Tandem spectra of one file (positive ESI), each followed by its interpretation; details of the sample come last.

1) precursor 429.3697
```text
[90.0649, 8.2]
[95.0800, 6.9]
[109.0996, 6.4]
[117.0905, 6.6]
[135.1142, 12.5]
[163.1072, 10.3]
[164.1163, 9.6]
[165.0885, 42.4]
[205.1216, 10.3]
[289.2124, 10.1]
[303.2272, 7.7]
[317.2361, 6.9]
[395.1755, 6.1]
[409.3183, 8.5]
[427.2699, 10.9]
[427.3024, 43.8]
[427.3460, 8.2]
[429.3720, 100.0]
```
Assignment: The ion is C29H49O2+. A better scan would help confirm this. RT = 9.7 min

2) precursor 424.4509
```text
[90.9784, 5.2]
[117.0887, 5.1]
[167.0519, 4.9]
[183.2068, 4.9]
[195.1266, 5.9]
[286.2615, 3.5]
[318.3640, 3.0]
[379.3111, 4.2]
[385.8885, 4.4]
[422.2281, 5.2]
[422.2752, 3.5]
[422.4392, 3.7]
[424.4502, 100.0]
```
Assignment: Best ion formula, uncertain: C28H58NO+. A better scan would help confirm this. RT = 10.0 min

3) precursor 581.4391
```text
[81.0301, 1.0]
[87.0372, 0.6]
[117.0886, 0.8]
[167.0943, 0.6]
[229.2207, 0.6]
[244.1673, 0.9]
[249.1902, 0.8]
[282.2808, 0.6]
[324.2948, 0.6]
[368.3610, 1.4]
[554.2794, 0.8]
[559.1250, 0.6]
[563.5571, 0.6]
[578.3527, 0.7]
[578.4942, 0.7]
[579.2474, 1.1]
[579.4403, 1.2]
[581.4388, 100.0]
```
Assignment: Best ion formula, uncertain: C32H62NaO7+. A better scan would help confirm this. RT = 9.2 min

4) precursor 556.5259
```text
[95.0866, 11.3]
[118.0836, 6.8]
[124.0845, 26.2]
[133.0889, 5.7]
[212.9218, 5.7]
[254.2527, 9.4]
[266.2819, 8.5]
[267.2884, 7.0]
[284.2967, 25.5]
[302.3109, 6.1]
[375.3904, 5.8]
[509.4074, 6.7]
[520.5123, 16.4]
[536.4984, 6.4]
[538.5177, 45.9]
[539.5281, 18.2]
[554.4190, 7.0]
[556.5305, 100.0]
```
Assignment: The ion is C34H70NO4+. A better scan would help confirm this. RT = 9.4 min

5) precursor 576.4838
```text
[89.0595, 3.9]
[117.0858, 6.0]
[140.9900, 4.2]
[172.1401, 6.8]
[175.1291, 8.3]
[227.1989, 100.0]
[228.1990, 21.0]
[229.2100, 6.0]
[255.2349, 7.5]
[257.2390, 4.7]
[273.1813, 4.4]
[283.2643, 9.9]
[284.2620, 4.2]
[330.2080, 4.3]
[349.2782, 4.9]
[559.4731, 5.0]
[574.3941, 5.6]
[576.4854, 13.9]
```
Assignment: Best ion formula, uncertain: C32H66NO7+. A better scan would help confirm this. Confidence 0.77. RT = 9.2 min.
Peak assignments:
m/z 576.4854 C32H66NO7+ (precursor)
m/z 283.2643 C18H35O2+
m/z 227.1989 C14H27O2+

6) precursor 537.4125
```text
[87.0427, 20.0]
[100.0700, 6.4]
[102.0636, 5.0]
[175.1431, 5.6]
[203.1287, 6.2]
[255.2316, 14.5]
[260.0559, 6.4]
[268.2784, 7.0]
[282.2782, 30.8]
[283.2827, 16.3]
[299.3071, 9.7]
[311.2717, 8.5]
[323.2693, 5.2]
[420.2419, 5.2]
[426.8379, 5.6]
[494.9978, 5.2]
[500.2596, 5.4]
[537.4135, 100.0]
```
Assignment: Best ion formula, uncertain: C30H58NaO6+. This ion alone may not settle the call. RT = 9.3 min

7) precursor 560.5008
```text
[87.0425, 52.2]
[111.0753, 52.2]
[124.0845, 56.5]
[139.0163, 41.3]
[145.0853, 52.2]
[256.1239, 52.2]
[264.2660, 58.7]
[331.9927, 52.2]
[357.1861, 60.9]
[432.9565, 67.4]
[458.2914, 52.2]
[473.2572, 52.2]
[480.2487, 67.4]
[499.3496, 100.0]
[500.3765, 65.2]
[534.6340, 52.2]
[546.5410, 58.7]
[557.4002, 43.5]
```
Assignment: The ion is C36H66NO3+. A better scan would help confirm this. RT = 9.9 min

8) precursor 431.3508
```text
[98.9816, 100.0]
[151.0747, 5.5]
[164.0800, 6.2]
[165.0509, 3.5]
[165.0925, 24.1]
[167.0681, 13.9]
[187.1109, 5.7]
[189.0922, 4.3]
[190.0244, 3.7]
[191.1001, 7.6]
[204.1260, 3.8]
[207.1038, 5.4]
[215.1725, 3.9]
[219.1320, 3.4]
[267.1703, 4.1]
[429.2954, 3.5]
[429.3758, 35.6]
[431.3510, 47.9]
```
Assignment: Best ion formula, uncertain: C28H47O3+. A better scan would help confirm this. Some main peaks are unassigned, so the spectrum may be mixed. RT = 9.2 min

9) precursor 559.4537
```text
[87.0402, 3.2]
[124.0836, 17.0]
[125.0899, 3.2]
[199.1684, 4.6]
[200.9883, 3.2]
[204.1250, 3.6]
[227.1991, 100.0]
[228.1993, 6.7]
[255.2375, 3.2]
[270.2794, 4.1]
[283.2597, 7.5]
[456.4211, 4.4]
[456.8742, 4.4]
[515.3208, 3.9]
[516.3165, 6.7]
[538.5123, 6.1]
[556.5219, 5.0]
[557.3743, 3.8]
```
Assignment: Best ion formula, uncertain: C32H63O7+. A better scan would help confirm this. Confidence 0.81. RT = 9.2 min.
Peak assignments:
m/z 227.1991 C14H27O2+
m/z 199.1684 C12H23O2+
Ranked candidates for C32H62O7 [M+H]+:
CCCCCCCCCCCC(=O)OCCOCCOCCOCCOC(=O)CCCCCCCCCCC (0.10)
something else (0.90)

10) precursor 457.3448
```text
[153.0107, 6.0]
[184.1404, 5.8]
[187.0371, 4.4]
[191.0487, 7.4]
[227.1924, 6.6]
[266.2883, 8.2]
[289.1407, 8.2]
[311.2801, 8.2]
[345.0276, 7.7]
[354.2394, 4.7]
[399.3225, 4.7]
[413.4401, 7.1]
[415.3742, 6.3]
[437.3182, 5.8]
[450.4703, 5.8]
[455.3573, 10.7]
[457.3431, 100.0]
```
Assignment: Best ion formula, uncertain: C28H45N2O3+. A better scan would help confirm this. RT = 9.5 min

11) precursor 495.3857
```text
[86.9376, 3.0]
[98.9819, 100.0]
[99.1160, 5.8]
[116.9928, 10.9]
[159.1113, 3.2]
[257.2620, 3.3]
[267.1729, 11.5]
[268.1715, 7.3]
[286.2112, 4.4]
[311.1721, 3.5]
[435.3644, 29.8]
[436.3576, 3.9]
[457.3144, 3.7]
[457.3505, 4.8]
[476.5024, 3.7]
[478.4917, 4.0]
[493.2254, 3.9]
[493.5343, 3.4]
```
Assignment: Mass differences fit C2H4O2 to 435.3644. Low-mass fragments fit 99.1160 C7H15+. RT = 9.5 min

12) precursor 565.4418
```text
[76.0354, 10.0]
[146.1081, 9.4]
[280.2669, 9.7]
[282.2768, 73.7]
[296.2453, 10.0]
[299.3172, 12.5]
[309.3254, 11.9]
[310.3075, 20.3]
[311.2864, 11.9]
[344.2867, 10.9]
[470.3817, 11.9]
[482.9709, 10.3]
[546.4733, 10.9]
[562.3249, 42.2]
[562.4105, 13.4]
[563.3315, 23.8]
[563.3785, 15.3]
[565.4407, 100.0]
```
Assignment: Best ion formula, uncertain: C32H62NaO6+. This ion alone may not settle the call. Some main peaks are unassigned, so the spectrum may be mixed. RT = 9.8 min

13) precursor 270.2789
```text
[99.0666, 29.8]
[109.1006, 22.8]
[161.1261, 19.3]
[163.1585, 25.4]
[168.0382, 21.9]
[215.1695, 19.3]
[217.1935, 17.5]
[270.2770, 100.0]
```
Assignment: Best ion formula, uncertain: C17H36NO+. A better scan would help confirm this. RT = 9.4 min

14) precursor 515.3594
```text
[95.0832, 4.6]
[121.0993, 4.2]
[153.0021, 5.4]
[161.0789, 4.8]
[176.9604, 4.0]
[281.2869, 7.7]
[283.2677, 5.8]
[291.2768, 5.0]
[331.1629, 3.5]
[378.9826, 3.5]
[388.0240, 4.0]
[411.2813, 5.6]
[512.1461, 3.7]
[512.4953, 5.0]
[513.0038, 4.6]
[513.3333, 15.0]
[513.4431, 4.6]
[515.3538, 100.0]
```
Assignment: Best ion formula, uncertain: C28H51O8+. A better scan would help confirm this. RT = 9.9 min

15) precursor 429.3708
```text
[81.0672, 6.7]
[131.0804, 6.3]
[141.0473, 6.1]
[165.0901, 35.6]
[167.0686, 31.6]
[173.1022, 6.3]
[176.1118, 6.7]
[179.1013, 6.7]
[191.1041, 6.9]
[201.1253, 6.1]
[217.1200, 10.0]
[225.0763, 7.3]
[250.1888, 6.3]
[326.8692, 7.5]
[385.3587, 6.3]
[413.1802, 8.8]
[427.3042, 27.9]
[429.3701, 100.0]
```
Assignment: The ion is C29H49O2+. A better scan would help confirm this. RT = 9.2 min

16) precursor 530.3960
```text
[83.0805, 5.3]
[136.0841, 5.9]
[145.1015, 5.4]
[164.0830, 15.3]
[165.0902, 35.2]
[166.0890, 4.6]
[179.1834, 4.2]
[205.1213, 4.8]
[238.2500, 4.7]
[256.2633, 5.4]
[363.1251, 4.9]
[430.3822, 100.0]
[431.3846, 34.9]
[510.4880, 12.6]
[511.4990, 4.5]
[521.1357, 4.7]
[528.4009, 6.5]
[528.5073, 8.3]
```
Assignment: Best ion formula, uncertain: C34H53NNaO2+. This ion alone may not settle the call. Confidence 0.67. RT = 9.2 min.
Peak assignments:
m/z 430.3822 C29H50O2+•
m/z 256.2633 C16H34NO+
m/z 205.1213 C13H17O2+
m/z 165.0902 C10H13O2+
m/z 164.0830 C10H12O2+•
m/z 145.1015 C11H13+

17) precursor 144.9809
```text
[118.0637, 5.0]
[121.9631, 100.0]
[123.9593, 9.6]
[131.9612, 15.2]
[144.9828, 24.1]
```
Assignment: Likely inorganic or metal-containing ion. Confidence 0.80. RT = 9.6 min

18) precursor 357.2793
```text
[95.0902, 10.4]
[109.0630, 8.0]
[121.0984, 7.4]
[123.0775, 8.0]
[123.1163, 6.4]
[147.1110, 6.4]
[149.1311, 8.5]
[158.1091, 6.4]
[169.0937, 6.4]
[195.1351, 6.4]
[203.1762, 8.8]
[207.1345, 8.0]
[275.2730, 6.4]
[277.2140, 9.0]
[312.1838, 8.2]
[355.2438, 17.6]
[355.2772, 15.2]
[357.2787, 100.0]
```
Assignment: The ion is C24H37O2+. A better scan would help confirm this. RT = 9.7 min

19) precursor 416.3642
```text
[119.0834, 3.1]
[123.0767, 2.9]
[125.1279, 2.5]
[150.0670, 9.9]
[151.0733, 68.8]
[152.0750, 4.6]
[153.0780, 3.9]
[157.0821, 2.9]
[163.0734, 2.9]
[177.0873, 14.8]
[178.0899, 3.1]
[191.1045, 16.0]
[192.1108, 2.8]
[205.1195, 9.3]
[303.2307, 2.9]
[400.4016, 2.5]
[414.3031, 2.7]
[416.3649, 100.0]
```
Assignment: Formula candidates: C26H46N3O+ 0.10. RT = 9.4 min

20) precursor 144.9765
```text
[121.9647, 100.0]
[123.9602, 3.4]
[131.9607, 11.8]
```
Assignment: Likely inorganic or metal-containing ion. Confidence 0.80. RT = 9.9 min

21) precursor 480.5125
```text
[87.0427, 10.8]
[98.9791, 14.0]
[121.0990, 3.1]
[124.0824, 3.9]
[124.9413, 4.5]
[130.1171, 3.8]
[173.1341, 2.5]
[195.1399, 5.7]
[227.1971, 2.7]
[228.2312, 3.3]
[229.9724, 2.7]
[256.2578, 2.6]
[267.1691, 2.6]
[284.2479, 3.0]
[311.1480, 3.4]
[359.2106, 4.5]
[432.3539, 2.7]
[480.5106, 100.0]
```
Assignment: Best ion formula, uncertain: C32H66NO+. A better scan would help confirm this. RT = 9.5 min

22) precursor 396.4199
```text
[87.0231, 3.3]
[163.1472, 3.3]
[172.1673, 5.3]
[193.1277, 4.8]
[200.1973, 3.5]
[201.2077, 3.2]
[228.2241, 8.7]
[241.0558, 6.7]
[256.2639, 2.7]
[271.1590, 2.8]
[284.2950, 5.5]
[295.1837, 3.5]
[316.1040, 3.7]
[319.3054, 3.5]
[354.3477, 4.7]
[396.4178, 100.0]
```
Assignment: The ion is C26H54NO+. A better scan would help confirm this. RT = 9.4 min

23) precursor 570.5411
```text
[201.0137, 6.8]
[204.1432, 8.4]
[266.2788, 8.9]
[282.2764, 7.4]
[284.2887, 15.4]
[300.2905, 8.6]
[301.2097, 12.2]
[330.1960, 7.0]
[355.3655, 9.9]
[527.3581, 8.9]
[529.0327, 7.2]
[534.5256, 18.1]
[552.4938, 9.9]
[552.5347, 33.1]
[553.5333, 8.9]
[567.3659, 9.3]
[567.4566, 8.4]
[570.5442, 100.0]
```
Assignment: The ion is C35H72NO4+. A better scan would help confirm this. RT = 9.6 min

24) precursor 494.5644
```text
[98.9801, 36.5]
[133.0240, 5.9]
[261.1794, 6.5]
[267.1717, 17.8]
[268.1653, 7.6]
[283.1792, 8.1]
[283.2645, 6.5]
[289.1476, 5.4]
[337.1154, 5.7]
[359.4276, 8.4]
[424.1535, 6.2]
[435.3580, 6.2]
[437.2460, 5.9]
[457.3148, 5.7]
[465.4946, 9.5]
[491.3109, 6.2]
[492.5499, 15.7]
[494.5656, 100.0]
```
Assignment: Best ion formula, uncertain: C34H72N+. A better scan would help confirm this. RT = 9.9 min

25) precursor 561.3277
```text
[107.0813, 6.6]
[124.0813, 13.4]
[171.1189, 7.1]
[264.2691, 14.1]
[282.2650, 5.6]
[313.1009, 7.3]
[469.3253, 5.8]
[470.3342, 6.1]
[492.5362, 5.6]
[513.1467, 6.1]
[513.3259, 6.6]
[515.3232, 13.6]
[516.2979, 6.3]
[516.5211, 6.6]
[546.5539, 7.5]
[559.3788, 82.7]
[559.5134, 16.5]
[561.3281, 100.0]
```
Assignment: Mass differences fit CH2O2 to 515.3232. Low-mass fragments fit 107.0813 C3H11N2O2+. RT = 9.9 min

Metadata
Species: Homo sapiens
Instrument: maXis
Study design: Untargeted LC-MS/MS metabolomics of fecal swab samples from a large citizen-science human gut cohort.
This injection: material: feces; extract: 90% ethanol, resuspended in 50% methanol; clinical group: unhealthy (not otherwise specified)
Dataset: AmericanGut3K dataset
